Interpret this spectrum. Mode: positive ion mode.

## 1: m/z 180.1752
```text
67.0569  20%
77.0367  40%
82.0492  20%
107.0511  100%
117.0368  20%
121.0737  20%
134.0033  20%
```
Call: Ion formula probably C12H22N+. This scan alone may not settle the call. Some main peaks are unassigned, so the spectrum may be mixed. Retention 115 s.

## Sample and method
Organism: Homo sapiens
MS platform: ABI Sciex 6600 TripleTOF
Study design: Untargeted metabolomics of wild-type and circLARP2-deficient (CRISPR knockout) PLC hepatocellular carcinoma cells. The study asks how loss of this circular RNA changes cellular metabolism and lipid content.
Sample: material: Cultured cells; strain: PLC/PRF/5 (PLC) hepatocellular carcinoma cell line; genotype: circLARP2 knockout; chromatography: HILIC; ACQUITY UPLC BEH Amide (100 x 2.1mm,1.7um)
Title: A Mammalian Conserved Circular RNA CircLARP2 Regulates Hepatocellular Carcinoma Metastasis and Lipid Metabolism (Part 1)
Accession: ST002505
